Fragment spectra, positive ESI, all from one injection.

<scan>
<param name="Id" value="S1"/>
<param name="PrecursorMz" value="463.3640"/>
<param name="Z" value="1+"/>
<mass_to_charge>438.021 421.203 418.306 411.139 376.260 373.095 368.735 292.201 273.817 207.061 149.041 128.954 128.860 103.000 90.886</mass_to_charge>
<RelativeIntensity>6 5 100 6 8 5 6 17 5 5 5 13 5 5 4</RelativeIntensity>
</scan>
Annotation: Losses from the precursor: C2H7N to 418.306. Ranked ion formulas (unconfirmed): C26H47N4O3+, score 0.10. RT 12.3 min.

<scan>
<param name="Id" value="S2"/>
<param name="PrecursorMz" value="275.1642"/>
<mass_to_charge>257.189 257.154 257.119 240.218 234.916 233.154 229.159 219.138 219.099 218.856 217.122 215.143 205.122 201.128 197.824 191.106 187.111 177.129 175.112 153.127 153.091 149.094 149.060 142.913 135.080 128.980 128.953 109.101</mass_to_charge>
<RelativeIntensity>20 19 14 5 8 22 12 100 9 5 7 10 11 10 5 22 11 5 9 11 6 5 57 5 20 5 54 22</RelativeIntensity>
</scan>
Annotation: Losses from the precursor: H2O to 257.154, C2H2O to 233.154, CH2O2 to 229.159. Fragments with one fitting formula: 153.127 C10H17O+, 135.080 C9H11O+, 109.101 C8H13+. RT 12.6 min.

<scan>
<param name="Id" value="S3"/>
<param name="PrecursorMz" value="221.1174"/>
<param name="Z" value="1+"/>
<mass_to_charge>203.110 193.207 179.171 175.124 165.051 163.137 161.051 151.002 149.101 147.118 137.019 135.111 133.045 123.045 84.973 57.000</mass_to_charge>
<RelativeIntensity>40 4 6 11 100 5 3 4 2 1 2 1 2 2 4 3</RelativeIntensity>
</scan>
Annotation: The ion is C13H17O3+. This scan alone may not settle the call. Some main peaks are unassigned, so the spectrum may be mixed. RT 11.9 min.

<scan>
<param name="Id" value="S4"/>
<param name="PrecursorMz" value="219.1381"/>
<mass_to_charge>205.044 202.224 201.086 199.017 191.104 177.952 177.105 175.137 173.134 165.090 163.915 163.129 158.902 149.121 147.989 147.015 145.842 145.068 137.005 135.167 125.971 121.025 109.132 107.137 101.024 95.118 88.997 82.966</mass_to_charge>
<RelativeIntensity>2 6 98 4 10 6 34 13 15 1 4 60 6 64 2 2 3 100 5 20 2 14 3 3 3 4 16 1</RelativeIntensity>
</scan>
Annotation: The ion is C14H19O2+. This scan alone may not settle the call. Some main peaks are unassigned, so the spectrum may be mixed. RT 12.0 min.

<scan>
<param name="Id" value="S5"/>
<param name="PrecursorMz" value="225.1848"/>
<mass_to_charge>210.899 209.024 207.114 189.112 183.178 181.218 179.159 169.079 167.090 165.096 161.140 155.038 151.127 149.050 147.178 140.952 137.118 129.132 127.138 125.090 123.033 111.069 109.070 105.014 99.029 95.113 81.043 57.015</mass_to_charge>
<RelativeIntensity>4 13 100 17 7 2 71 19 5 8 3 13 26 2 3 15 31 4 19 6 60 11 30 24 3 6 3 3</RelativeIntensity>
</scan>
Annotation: The ion is C14H25O2+. This scan alone may not settle the call. Some main peaks are unassigned, so the spectrum may be mixed. RT 12.5 min.

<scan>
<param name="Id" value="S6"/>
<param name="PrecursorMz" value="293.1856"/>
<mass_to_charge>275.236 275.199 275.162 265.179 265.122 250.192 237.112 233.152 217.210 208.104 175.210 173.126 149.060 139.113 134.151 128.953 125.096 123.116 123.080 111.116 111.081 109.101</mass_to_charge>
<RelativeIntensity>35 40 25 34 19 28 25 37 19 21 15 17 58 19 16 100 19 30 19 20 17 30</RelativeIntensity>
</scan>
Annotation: Ion formula probably C16H25N2O3+. RT 12.3 min.

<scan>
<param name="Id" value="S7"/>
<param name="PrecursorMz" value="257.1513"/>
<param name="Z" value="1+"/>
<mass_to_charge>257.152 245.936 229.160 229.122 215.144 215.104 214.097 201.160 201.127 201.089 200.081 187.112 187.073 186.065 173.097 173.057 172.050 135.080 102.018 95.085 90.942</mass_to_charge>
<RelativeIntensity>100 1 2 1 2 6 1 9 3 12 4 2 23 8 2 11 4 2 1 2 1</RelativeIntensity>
<label>"C15H22NaO2+ precursor" "" "" "" "C15H19O+ (H3NaO lost)" "C12H16NaO2+ (C3H6 lost)" "" "" "C14H17O+ (CH5NaO lost)" "C11H14NaO2+ (C4H8 lost)" "C11H13NaO2+•" "C13H15O+ (C2H7NaO lost)" "C10H12NaO2+ (C5H10 lost)" "C10H11NaO2+•" "C12H13O+ (C3H9NaO lost)" "C9H10NaO2+ (C6H12 lost)" "C9H9NaO2+•" "C9H11O+ (C6H11NaO lost)" "" "C7H11+ (C8H11NaO2 lost)" ""</label>
</scan>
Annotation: Likely formula C15H22O2 ([M+Na]+, ion C15H22NaO2+). This ion alone may not settle the call. RT 12.4 min.

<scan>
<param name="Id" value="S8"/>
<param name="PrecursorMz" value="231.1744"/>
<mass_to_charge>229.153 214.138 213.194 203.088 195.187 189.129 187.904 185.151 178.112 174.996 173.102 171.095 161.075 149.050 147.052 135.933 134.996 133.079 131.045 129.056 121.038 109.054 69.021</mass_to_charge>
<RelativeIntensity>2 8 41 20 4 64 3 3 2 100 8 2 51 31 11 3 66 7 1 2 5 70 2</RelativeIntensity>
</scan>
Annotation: The ion is C16H23O+. This scan alone may not settle the call. Some main peaks are unassigned, so the spectrum may be mixed. RT 12.3 min.

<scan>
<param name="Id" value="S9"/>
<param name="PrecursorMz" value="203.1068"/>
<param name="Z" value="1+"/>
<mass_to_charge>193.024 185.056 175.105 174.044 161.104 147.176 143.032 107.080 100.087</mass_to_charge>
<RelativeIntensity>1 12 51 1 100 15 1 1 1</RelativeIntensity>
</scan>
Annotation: Ion formula probably C13H15O2+. This scan alone may not settle the call. Some main peaks are unassigned, so the spectrum may be mixed. RT 12.4 min.

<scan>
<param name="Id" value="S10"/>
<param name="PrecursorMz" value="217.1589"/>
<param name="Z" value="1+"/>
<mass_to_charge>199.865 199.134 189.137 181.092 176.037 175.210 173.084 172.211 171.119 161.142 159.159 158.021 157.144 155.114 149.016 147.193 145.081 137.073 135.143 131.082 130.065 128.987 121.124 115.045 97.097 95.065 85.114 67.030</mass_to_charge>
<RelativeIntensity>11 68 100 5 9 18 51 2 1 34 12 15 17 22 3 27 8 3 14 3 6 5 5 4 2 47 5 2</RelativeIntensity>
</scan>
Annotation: The ion is C15H21O+. This scan alone may not settle the call. Some main peaks are unassigned, so the spectrum may be mixed. RT 12.1 min.

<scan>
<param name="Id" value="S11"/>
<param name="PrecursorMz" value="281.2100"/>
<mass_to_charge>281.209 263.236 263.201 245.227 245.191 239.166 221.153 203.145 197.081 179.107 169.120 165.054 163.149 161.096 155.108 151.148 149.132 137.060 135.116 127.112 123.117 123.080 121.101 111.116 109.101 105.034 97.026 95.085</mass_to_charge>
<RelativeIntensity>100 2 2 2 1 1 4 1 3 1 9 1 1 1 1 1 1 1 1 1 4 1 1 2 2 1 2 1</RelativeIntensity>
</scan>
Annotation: Fragments with one fitting formula: 151.148 C11H19+, 149.132 C11H17+, 127.112 C8H15O+, 123.117 C9H15+, 123.080 C8H11O+, 121.101 C9H13+, 111.116 C8H15+, 109.101 C8H13+, 95.085 C7H11+. RT 12.7 min.

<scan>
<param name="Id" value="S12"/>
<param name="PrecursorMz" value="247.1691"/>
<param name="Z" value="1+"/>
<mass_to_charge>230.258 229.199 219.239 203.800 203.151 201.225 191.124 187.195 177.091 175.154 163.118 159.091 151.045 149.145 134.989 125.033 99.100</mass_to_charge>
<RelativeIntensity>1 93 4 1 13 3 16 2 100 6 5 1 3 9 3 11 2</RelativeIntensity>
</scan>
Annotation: Ion formula probably C16H23O2+. Some main peaks are unassigned, so the spectrum may be mixed. RT 12.4 min.

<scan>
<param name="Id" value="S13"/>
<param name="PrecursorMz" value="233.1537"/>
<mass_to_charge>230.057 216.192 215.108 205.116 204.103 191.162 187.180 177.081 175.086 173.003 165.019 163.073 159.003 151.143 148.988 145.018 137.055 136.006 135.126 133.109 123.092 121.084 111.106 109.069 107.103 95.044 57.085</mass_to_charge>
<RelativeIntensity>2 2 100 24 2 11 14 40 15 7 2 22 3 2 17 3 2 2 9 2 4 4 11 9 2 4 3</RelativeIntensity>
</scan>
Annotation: The ion is C15H21O2+. This scan alone may not settle the call. Some main peaks are unassigned, so the spectrum may be mixed. RT 12.0 min.

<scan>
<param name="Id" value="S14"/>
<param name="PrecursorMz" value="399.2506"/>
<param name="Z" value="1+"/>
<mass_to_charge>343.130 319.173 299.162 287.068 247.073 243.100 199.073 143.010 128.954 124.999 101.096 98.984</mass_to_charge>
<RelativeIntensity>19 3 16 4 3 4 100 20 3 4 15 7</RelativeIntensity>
<label>"" "" "C12H28O6P+ (C6H12O lost)" "" "" "C8H20O6P+ (C10H20O lost)" "C6H16O5P+" "C2H8O5P+" "" "C2H6O4P+" "C6H13O+" "H4O4P+"</label>
</scan>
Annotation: Likely Tri(butoxyethyl)phosphate, CCCCOCCOP(=O)(OCCOCCCC)OCCOCCCC (C18H39O7P, [M+H]+). RT 12.1 min.
Possible structures for C18H39O7P [M+H]+ (probability): 0.90 Tri(butoxyethyl)phosphate, CCCCOCCOP(=O)(OCCOCCCC)OCCOCCCC | 0.10 something else

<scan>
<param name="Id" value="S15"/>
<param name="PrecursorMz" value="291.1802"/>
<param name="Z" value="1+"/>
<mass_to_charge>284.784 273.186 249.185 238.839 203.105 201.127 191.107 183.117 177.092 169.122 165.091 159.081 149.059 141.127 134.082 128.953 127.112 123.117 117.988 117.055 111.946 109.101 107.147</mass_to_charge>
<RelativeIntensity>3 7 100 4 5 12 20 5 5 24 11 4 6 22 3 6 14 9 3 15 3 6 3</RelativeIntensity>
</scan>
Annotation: Ion formula probably C14H27O6+. This ion alone may not settle the call. RT 12.3 min.

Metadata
Organism or sample type: Homo sapiens
Instrument: LTQ Orbitrap Velos
Material: primary lung fibroblasts
Method: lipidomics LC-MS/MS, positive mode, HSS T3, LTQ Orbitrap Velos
Time: 0 h
Treatment: mock infection (no virus)
Title: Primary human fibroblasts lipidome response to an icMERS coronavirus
